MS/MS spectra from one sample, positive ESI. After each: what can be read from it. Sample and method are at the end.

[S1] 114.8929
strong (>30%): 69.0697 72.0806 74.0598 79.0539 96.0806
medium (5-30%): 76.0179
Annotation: No confident match or formula. tR 5.1 min.

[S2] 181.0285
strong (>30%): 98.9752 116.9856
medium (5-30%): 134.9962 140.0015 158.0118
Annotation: Probably not a sample metabolite as such: calcium adduct ion, CaC6H9N2O2+. tR 5.2 min.

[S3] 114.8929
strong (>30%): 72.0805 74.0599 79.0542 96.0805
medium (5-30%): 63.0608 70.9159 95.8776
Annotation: No annotation. tR 5.0 min.

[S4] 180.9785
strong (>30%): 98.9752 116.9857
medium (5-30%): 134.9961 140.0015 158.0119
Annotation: Likely inorganic or metal-containing ion. tR 5.1 min.

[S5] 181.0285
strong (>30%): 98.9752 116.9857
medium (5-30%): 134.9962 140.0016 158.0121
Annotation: Probably not a sample metabolite as such: calcium adduct ion, CaC6H9N2O2+. tR 5.1 min.

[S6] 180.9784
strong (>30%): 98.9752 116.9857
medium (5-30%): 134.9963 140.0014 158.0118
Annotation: Likely inorganic or metal-containing ion. tR 4.9 min.

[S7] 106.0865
strong (>30%): 70.0651 [C4H8N+ loss of 2 H2O] 88.0756 [C4H10NO+ loss of H2O] 106.0861 [C4H12NO2+ (precursor)]
Annotation: Likely Diethanolamine, OCCNCCO (C4H11NO2, [M+H]+). Likely class: Organonitrogen compounds. tR 5.0 min.
Chance of each structure for C4H11NO2 [M+H]+: 76% Diethanolamine, OCCNCCO; 24% other

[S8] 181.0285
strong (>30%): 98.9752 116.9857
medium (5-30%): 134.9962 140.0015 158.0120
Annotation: Probably not a sample metabolite as such: calcium adduct ion, CaC6H9N2O2+. tR 4.9 min.

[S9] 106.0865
strong (>30%): 70.0651 [C4H8N+ loss of 2 H2O] 88.0756 [C4H10NO+ loss of H2O] 106.0861 [C4H12NO2+ (precursor)]
Annotation: Ion C4H12NO2+, likely [M+H]+ of C4H11NO2; structure open. tR 5.4 min.
Chance of each structure for C4H11NO2 [M+H]+: 37% Diethanolamine, OCCNCCO; 10% 1-(methylamino)propane-2,2-diol, CNCC(C)(O)O; 5% (2-hydroxy-2-methylpropyl)-oxidoazanium, CC(C)(O)C[NH2+][O-]; 48% other

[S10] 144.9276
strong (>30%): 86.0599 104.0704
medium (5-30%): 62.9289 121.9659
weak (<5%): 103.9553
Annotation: No confident match or formula. tR 4.8 min.

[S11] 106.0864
strong (>30%): 70.0651 [C4H8N+ loss of 2 H2O] 88.0756 [C4H10NO+ loss of H2O] 106.0861 [C4H12NO2+ (precursor)]
Annotation: Likely Diethanolamine, OCCNCCO (C4H11NO2, [M+H]+). Likely class: Organonitrogen compounds. tR 5.2 min.
Chance of each structure for C4H11NO2 [M+H]+: 76% Diethanolamine, OCCNCCO; 24% other

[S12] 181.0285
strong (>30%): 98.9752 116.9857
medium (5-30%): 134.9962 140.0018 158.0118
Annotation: Probably not a sample metabolite as such: calcium adduct ion, CaC6H9N2O2+. tR 4.7 min.

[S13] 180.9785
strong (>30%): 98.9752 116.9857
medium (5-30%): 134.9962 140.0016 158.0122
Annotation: Likely inorganic or metal-containing ion. tR 5.3 min.

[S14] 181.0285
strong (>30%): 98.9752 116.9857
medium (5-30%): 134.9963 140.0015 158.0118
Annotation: Probably not a sample metabolite as such: calcium adduct ion, CaC6H9N2O2+. tR 4.8 min.

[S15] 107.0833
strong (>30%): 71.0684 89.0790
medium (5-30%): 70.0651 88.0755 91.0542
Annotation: Unknown. tR 5.0 min.

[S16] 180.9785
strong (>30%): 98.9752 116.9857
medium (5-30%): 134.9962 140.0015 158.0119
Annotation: Likely inorganic or metal-containing ion. tR 5.2 min.

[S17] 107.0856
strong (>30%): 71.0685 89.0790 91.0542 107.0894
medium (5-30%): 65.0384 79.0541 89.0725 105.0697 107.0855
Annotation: Neutral losses: C2H4 to 79.0541. Low-mass fragments fit 105.0697 C8H9+, 91.0542 C7H7+, 79.0541 C6H7+, 65.0384 C5H5+. Often a marker: 91.0542 (benzyl or tropylium); isomers are possible. tR 5.1 min.

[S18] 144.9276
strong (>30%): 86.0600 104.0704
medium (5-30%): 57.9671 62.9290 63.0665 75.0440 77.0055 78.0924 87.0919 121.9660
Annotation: No annotation. tR 4.8 min.

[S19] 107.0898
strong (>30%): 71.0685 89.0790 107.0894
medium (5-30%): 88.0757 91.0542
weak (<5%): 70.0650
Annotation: Ion formula C4H12NO2+; adduct and structure open. The selected precursor is its M+1 isotope peak. tR 4.8 min.

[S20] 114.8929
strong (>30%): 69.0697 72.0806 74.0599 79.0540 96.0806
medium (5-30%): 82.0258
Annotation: No annotation. tR 4.9 min.

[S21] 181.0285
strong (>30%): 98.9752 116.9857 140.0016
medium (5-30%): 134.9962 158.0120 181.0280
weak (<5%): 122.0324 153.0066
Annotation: Probably not a sample metabolite as such: calcium adduct ion, CaC6H9N2O2+. tR 5.3 min.

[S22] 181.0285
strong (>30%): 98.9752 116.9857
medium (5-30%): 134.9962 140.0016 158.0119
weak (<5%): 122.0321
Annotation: Probably not a sample metabolite as such: calcium adduct ion, CaC6H9N2O2+. tR 5.4 min.

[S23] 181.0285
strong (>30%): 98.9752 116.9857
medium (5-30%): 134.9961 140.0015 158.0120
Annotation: Probably not a sample metabolite as such: calcium adduct ion, CaC6H9N2O2+. tR 5.0 min.

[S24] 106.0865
strong (>30%): 70.0651 [C4H8N+ loss of 2 H2O] 88.0756 [C4H10NO+ loss of H2O] 106.0861 [C4H12NO2+ (precursor)]
Annotation: Likely Diethanolamine, OCCNCCO (C4H11NO2, [M+H]+). Likely class: Organonitrogen compounds. tR 5.1 min.
Chance of each structure for C4H11NO2 [M+H]+: 87% Diethanolamine, OCCNCCO; 13% other

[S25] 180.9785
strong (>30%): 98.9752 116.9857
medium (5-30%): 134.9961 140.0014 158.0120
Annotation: Likely inorganic or metal-containing ion. tR 5.3 min.

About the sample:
MS platform: Thermo Fusion
Material: metabolite standards
Run type: standard
Method: positive ion mode
Study: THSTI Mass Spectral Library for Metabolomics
Tags: metabolomics, standards
Repository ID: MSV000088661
